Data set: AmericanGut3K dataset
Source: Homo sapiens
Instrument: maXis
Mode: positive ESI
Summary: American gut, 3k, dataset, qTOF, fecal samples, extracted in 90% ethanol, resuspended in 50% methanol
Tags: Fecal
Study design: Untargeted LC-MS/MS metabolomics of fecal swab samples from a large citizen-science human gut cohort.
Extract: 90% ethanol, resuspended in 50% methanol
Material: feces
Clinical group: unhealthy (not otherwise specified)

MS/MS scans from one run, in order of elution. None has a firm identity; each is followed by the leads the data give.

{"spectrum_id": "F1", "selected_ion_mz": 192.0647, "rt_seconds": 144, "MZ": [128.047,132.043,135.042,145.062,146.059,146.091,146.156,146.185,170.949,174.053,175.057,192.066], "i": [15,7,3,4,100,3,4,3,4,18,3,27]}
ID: Tentatively (2-oxo-2,3-dihydro-1H-indol-3-yl)acetic acid, O=C(O)CC1C(O)=Nc2ccccc21 (C10H9NO3, [M+H]+). This scan alone may not settle the call.
Peak assignments: 146.059: C9H8NO+ loss of CH2O2; 192.066: precursor
Candidates for C10H9NO3 [M+H]+, with the chance of each: (2-oxo-2,3-dihydro-1H-indol-3-yl)acetic acid, O=C(O)CC1C(O)=Nc2ccccc21: 56%; 5-hydroxyindole-3-acetic acid, O=C(O)Cc1c[nH]c2ccc(O)cc12: 4%; something else: 40%

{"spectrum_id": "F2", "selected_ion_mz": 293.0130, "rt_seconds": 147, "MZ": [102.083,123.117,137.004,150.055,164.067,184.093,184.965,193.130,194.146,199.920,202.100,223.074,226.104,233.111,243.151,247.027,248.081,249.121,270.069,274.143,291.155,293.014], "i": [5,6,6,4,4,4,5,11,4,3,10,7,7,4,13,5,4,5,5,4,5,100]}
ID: Ion formula C9H10N4NaO2S2+; adduct and structure open. Another ion of the same compound would help confirm this.

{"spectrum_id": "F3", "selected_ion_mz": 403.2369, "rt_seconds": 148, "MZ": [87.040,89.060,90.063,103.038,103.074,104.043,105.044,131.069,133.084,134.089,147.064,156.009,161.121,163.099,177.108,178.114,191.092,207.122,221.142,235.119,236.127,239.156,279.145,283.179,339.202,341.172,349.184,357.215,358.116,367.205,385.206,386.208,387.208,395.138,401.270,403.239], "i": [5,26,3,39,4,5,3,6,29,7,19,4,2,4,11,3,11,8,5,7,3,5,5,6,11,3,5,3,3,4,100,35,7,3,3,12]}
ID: Probably not a sample metabolite as such: magnesium adduct ion, MgC14H36N4O6Na+.

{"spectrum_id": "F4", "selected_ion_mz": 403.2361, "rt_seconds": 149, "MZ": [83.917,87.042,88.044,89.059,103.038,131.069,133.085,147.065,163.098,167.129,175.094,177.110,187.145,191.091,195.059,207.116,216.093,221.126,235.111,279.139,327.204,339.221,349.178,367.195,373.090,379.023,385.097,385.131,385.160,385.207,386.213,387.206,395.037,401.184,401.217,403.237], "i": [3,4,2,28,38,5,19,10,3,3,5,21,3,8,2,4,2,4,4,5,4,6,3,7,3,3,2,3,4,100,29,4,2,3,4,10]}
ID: Probably not a sample metabolite as such: magnesium adduct ion, MgC14H36N4O6Na+.

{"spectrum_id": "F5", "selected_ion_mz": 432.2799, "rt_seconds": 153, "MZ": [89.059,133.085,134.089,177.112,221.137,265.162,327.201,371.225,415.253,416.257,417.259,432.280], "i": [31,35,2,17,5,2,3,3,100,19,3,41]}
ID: Likely Nonaethylene glycol, OCCOCCOCCOCCOCCOCCOCCOCCOCCO (C18H38O10, [M+NH4]+). Likely class: Organooxygen compounds.
Peak assignments: 89.059: C4H9O2+; 133.085: C6H13O3+; 177.112: C8H17O4+; 221.137: C10H21O5+; 415.253: C18H39O10+ loss of NH3; 432.280: precursor
Candidates for C18H38O10 [M+NH4]+, with the chance of each: Nonaethylene glycol, OCCOCCOCCOCCOCCOCCOCCOCCOCCO: 87%; something else: 13%

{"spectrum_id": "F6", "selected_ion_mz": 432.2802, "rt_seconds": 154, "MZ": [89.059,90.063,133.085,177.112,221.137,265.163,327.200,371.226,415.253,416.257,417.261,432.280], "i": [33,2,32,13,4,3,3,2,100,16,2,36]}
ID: Likely Nonaethylene glycol, OCCOCCOCCOCCOCCOCCOCCOCCOCCO (C18H38O10, [M+NH4]+). Likely class: Organooxygen compounds.
Peak assignments: 89.059: C4H9O2+; 133.085: C6H13O3+; 177.112: C8H17O4+; 415.253: C18H39O10+ loss of NH3; 432.280: precursor
Candidates for C18H38O10 [M+NH4]+, with the chance of each: Nonaethylene glycol, OCCOCCOCCOCCOCCOCCOCCOCCOCCO: 87%; something else: 13%

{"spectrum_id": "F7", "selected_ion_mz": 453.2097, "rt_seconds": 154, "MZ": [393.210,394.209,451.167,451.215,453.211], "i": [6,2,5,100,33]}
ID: Ion formula C18H38KO10+; adduct and structure open. Another ion of the same compound would help confirm this. Some main peaks are unassigned, so the spectrum may be mixed.

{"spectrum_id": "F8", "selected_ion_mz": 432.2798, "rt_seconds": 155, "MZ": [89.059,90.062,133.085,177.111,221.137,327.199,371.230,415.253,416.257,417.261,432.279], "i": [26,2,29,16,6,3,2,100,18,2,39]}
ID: Likely Nonaethylene glycol, OCCOCCOCCOCCOCCOCCOCCOCCOCCO (C18H38O10, [M+NH4]+). Likely class: Organooxygen compounds.
Peak assignments: 89.059: C4H9O2+; 133.085: C6H13O3+; 177.111: C8H17O4+; 221.137: C10H21O5+; 415.253: C18H39O10+ loss of NH3; 432.279: precursor
Candidates for C18H38O10 [M+NH4]+, with the chance of each: Nonaethylene glycol, OCCOCCOCCOCCOCCOCCOCCOCCOCCO: 87%; something else: 13%

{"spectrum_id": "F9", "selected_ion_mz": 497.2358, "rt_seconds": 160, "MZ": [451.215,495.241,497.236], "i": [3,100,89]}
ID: Ion formula C20H42KO11+; adduct and structure open. Another ion of the same compound would help confirm this.

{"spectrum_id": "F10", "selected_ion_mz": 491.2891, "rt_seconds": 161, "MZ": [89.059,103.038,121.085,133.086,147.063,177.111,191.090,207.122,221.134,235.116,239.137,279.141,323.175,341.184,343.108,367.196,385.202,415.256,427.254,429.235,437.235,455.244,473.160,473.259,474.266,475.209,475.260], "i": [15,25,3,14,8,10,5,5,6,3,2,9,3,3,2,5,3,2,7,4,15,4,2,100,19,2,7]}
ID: Ion formula probably C28H44O5P+. The call may need more than this one scan.

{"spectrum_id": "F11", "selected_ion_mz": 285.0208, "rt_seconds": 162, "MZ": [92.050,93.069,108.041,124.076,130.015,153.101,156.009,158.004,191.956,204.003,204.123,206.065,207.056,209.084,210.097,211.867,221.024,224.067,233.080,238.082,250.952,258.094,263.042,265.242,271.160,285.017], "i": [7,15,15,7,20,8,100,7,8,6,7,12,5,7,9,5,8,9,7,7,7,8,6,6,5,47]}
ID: Tentatively Sulfachloropyridazine, Nc1ccc(S(=O)(=O)Nc2ccc(Cl)nn2)cc1 (C10H9ClN4O2S, [M+H]+). Likely class: Benzene and substituted derivatives.
Peak assignments: 92.050: C6H6N+; 93.069: C7H9+; 124.076: C7H10NO+
Candidates for C10H9ClN4O2S [M+H]+, with the chance of each: Sulfachloropyridazine, Nc1ccc(S(=O)(=O)Nc2ccc(Cl)nn2)cc1: 58%; Sulfaclozine, Nc1ccc(S(=O)(=O)Nc2cncc(Cl)n2)cc1: 36%; something else: 6%

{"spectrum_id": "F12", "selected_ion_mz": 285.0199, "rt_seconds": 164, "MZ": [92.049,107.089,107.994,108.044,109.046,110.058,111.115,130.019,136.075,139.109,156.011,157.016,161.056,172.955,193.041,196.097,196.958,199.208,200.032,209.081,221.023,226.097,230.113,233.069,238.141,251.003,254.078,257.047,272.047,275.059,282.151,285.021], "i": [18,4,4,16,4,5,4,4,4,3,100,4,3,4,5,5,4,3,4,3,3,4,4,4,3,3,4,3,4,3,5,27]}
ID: Likely Sulfachloropyridazine, Nc1ccc(S(=O)(=O)Nc2ccc(Cl)nn2)cc1 (C10H9ClN4O2S, [M+H]+). Likely class: Benzene and substituted derivatives.
Peak assignments: 92.049: C6H6N+; 108.044: C6H6NO+; 136.075: C8H10NO+; 156.011: C6H6NO2S+; 193.041: C9H9N2OS+ loss of CHClN2O; 285.021: precursor
Candidates for C10H9ClN4O2S [M+H]+, with the chance of each: Sulfachloropyridazine, Nc1ccc(S(=O)(=O)Nc2ccc(Cl)nn2)cc1: 86%; Sulfaclozine, Nc1ccc(S(=O)(=O)Nc2cncc(Cl)n2)cc1: 4%; something else: 10%

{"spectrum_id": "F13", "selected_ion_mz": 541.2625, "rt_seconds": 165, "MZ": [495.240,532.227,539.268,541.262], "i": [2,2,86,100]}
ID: Ion formula probably C22H46KO12+. Another ion of the same compound would help confirm this.

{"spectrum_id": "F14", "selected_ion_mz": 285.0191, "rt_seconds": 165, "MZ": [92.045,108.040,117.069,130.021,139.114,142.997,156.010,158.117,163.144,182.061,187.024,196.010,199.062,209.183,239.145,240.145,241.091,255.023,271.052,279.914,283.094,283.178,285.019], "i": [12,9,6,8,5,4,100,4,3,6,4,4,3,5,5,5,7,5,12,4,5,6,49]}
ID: [M+H]+ of C10H9ClN4O2S; probably Sulfaclozine, Nc1ccc(S(=O)(=O)Nc2cncc(Cl)n2)cc1 or a near isomer.
Peak assignments: 156.010: C6H6NO2S+; 285.019: precursor
Candidates for C10H9ClN4O2S [M+H]+, with the chance of each: Sulfaclozine, Nc1ccc(S(=O)(=O)Nc2cncc(Cl)n2)cc1: 39%; Sulfachloropyridazine, Nc1ccc(S(=O)(=O)Nc2ccc(Cl)nn2)cc1: 38%; sulfachlorpyrazine, Nc1ccc(S(=O)(=O)Nc2cnc(Cl)cn2)cc1: 4%; something else: 19%

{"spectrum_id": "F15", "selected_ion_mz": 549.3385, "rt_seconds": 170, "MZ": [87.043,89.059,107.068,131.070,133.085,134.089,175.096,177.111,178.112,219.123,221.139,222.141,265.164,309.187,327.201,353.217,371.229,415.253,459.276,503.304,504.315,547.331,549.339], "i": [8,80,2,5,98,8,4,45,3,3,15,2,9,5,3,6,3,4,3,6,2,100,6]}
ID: By mass alone: 89.059 C4H9O2+, 87.043 C4H7O2+. Possible markers: 89.059 (polyethylene glycol unit).

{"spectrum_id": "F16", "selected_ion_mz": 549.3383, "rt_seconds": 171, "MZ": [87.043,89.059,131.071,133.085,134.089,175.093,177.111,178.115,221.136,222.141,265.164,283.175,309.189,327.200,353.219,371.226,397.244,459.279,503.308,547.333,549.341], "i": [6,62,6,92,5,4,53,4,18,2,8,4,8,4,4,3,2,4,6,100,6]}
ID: By mass alone: 131.071 C6H11O3+, 89.059 C4H9O2+, 87.043 C4H7O2+. Possible markers: 89.059 (polyethylene glycol unit).
